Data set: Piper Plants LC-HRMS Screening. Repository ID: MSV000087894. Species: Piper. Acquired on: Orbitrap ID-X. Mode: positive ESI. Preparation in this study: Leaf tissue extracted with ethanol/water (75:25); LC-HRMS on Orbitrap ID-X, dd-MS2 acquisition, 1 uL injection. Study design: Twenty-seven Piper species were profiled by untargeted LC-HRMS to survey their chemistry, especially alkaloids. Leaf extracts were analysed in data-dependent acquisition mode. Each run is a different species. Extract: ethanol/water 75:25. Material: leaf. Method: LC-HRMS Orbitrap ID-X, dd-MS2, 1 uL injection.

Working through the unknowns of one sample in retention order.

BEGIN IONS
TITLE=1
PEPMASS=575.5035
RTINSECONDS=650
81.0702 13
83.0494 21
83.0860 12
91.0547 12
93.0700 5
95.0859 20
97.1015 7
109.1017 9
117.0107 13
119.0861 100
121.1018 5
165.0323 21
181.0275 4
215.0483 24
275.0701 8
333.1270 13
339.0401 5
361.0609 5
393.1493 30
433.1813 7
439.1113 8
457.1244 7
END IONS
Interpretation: Tentative composition C37H67O4+. This spectrum alone may not be enough to confirm it.
Peak assignments: 121.1018 = C9H13+; 119.0861 = C9H11+; 109.1017 = C8H13+; 97.1015 = C7H13+; 95.0859 = C7H11+; 93.0700 = C7H9+; 91.0547 = C7H7+; 83.0860 = C6H11+; 83.0494 = C5H7O+; 81.0702 = C6H9+

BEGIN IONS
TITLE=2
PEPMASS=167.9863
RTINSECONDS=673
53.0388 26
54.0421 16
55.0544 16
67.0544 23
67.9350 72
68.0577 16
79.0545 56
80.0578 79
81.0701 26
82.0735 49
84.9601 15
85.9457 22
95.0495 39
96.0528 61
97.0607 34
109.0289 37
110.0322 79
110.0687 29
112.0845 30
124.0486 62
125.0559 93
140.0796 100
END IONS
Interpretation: Reads as inorganic or metal-containing ion. This scan alone may not settle the call.

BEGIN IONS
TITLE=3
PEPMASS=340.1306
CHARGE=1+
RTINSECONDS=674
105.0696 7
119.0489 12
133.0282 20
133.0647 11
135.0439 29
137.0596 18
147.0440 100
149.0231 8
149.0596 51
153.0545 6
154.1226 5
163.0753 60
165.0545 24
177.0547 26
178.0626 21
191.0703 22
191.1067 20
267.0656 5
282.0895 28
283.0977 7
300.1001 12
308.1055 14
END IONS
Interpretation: Tentative composition C17H23ClNO4+.
Peak assignments: 300.1001 = C14H19ClNO4+ (loss of C3H4); 282.0895 = C14H17ClNO3+ (loss of C3H6O); 191.1067 = C12H15O2+ (loss of C5H8ClNO2); 191.0703 = C11H11O3+ (loss of C6H12ClNO); 178.0626 = C7H13ClNO2+ (loss of C10H10O2); 177.0547 = C10H9O3+ (loss of C7H14ClNO); 165.0545 = C9H9O3+ (loss of C8H14ClNO); 163.0753 = C10H11O2+ (loss of C7H12ClNO2); 154.1226 = C9H16NO+ (loss of C8H7ClO3); 153.0545 = C8H9O3+ (loss of C9H14ClNO); 149.0596 = C9H9O2+ (loss of C8H14ClNO2); 149.0231 = C8H5O3+ (loss of C9H18ClNO); 147.0440 = C9H7O2+ (loss of C8H16ClNO2); 137.0596 = C8H9O2+; 135.0439 = C8H7O2+; 133.0647 = C9H9O+; 133.0282 = C8H5O2+; 119.0489 = C8H7O+; 105.0696 = C8H9+

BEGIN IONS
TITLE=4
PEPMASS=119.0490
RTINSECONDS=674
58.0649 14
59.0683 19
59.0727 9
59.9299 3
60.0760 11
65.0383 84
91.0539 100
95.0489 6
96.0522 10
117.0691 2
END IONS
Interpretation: Ion formula C8H7O+; adduct and structure open.
Peak assignments: 91.0539 = C7H7+ (loss of CO); 65.0383 = C5H5+ (loss of C3H2O)
Chance of each structure: Phenylacetic acid, O=C(O)Cc1ccccc1 as [M+H-H2O]+ (30%); Benzofuran, c1ccc2occc2c1 as [M+H]+ (14%); something else (56%)

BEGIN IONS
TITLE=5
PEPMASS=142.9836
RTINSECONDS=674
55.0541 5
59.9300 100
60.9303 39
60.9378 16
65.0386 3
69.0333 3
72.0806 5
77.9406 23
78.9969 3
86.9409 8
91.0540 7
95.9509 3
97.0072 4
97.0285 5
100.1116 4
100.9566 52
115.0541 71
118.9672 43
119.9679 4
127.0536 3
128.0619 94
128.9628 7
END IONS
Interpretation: Unknown.

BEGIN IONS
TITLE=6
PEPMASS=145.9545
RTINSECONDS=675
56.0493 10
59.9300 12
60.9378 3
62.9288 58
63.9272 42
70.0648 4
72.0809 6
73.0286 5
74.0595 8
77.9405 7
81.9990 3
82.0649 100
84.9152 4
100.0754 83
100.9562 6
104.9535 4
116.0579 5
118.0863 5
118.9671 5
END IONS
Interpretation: Not annotated.

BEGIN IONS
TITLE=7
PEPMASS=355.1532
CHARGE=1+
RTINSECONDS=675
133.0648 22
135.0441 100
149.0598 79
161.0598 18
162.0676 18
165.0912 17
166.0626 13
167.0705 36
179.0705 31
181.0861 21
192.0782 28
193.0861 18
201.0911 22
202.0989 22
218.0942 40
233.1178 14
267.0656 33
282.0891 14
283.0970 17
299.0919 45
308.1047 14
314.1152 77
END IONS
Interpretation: C21H23O5+; most likely C21H22O5 as [M+H]+. No structure assigned.
Peak assignments: 314.1152 = C18H18O5+•; 308.1047 = C19H16O4+•; 299.0919 = C17H15O5+ (loss of C4H8); 283.0970 = C17H15O4+ (loss of C4H8O); 282.0891 = C17H14O4+•; 267.0656 = C16H11O4+ (loss of C5H12O); 218.0942 = C13H14O3+•; 202.0989 = C13H14O2+•; 201.0911 = C13H13O2+ (loss of C8H10O3); 193.0861 = C11H13O3+ (loss of C10H10O2); 192.0782 = C11H12O3+•; 181.0861 = C10H13O3+ (loss of C11H10O2); 179.0705 = C10H11O3+ (loss of C11H12O2); 167.0705 = C9H11O3+ (loss of C12H12O2); 166.0626 = C9H10O3+•; 165.0912 = C10H13O2+ (loss of C11H10O3); 162.0676 = C10H10O2+•; 161.0598 = C10H9O2+ (loss of C11H14O3); 149.0598 = C9H9O2+; 135.0441 = C8H7O2+; 133.0648 = C9H9O+

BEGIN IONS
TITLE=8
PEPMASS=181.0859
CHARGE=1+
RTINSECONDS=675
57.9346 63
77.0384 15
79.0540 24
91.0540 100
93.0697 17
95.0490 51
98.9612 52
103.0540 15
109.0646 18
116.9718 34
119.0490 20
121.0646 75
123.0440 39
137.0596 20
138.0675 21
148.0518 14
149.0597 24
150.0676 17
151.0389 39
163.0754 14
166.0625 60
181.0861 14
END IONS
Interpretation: Tentatively 3,4,5-Trimethoxybenzyl alcohol, COc1cc(CO)cc(OC)c1OC or a related isomer (C10H14O4, [M+H-H2O]+).
Peak assignments: 181.0861 = C10H13O3+ (precursor); 166.0625 = C9H10O3+•; 163.0754 = C10H11O2+ (loss of H2O); 151.0389 = C8H7O3+ (loss of C2H6); 150.0676 = C9H10O2+•; 149.0597 = C9H9O2+ (loss of CH4O); 148.0518 = C9H8O2+•; 138.0675 = C8H10O2+•; 137.0596 = C8H9O2+ (loss of C2H4O); 123.0440 = C7H7O2+ (loss of C3H6O); 121.0646 = C8H9O+ (loss of C2H4O2); 119.0490 = C8H7O+ (loss of C2H6O2); 109.0646 = C7H9O+ (loss of C3H4O2); 103.0540 = C8H7+ (loss of C2H6O3); 95.0490 = C6H7O+ (loss of C4H6O2); 93.0697 = C7H9+ (loss of C3H4O3); 91.0540 = C7H7+ (loss of C3H6O3); 79.0540 = C6H7+ (loss of C4H6O3); 77.0384 = C6H5+ (loss of C4H8O3)
Chance of each structure for C10H14O4 [M+H-H2O]+: 3,4,5-Trimethoxybenzyl alcohol, COc1cc(CO)cc(OC)c1OC (33%); something else (67%)

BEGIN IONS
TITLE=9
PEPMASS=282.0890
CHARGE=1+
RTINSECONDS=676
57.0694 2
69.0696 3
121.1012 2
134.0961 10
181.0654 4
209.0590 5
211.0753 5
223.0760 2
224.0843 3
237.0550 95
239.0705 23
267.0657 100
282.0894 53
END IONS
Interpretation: By mass alone: 134.0961 C9H12N+. Candidate ion formulas, none certain: C14H17ClNO3+, score 0.31.

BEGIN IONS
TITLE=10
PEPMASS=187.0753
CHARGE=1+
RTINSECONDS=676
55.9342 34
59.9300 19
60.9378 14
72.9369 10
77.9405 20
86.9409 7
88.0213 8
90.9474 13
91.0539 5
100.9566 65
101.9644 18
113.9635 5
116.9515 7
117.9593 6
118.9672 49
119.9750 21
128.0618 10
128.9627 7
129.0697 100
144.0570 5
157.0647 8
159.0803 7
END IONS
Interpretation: Ion formula C12H11O2+; adduct and structure open. Much of the strong signal is not assigned to this ion.

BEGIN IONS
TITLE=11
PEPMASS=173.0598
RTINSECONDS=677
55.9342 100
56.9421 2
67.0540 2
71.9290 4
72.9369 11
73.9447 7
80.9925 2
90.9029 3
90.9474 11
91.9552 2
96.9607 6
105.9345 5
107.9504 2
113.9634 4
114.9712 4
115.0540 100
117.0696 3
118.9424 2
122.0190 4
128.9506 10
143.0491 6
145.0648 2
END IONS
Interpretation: Ion formula C11H9O2+; adduct and structure open. This scan alone may not settle the call. Much of the strong signal is not assigned to this ion.

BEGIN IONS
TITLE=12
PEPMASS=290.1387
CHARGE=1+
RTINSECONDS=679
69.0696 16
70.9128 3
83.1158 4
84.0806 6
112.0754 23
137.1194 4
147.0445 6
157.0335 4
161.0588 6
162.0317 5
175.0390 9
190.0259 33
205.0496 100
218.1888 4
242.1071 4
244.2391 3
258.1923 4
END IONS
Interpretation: Tentatively COc1cc2c(cc1C=CC(=O)N1CCCCC1)OCO2 or a related isomer (C16H19NO4, [M+H]+).
Peak assignments: 205.0496 = C11H9O4+ (loss of C5H11N); 190.0259 = C10H6O4+•; 175.0390 = C10H7O3+ (loss of C6H13NO); 161.0588 = C10H9O2+ (loss of C6H11NO2); 147.0445 = C9H7O2+ (loss of C7H13NO2); 112.0754 = C6H10NO+ (loss of C10H10O3); 84.0806 = C5H10N+; 69.0696 = C5H9+
Chance of each structure for C16H19NO4 [M+H]+: COc1cc2c(cc1C=CC(=O)N1CCCCC1)OCO2 (40%); COc1cc(C=CC(=O)N2CCCCC2)cc2c1OCO2 (4%); something else (56%)

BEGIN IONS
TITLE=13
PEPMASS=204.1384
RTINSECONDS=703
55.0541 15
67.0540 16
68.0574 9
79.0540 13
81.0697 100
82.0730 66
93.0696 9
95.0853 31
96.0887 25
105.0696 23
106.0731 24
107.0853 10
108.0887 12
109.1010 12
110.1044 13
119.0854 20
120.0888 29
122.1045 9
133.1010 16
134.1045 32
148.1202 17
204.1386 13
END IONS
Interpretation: Tentative composition C13H18NO+.
Peak assignments: 204.1386 = C13H18NO+ (precursor); 133.1010 = C10H13+ (loss of C3H5NO); 119.0854 = C9H11+ (loss of C4H7NO); 109.1010 = C8H13+ (loss of C5H5NO); 107.0853 = C8H11+ (loss of C5H7NO); 105.0696 = C8H9+ (loss of C5H9NO); 95.0853 = C7H11+ (loss of C6H7NO); 93.0696 = C7H9+ (loss of C6H9NO); 81.0697 = C6H9+ (loss of C7H9NO); 79.0540 = C6H7+ (loss of C7H11NO); 67.0540 = C5H7+ (loss of C8H11NO); 55.0541 = C4H7+ (loss of C9H11NO)

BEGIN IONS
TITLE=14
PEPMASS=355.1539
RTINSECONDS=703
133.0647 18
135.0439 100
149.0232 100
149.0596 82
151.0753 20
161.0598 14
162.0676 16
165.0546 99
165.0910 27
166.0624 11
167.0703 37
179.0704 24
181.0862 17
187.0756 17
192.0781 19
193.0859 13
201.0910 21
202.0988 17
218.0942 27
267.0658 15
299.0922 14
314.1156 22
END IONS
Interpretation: C21H23O5+; most likely C21H22O5 as [M+H]+. No structure assigned.
Peak assignments: 218.0942 = C13H14O3+•; 202.0988 = C13H14O2+•; 201.0910 = C13H13O2+ (loss of C8H10O3); 193.0859 = C11H13O3+ (loss of C10H10O2); 192.0781 = C11H12O3+•; 187.0756 = C12H11O2+ (loss of C9H12O3); 181.0862 = C10H13O3+ (loss of C11H10O2); 179.0704 = C10H11O3+ (loss of C11H12O2); 167.0703 = C9H11O3+ (loss of C12H12O2); 166.0624 = C9H10O3+•; 165.0910 = C10H13O2+ (loss of C11H10O3); 165.0546 = C9H9O3+ (loss of C12H14O2); 162.0676 = C10H10O2+•; 161.0598 = C10H9O2+ (loss of C11H14O3); 151.0753 = C9H11O2+; 149.0596 = C9H9O2+; 149.0232 = C8H5O3+; 135.0439 = C8H7O2+; 133.0647 = C9H9O+

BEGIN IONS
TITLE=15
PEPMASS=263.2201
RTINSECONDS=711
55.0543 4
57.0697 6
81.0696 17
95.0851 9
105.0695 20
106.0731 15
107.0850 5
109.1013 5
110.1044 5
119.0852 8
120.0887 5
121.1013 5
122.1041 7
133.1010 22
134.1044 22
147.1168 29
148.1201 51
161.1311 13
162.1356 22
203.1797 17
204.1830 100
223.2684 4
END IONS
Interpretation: Ion formula C17H28NO+; adduct and structure open. The selected precursor is its M+1 isotope peak.
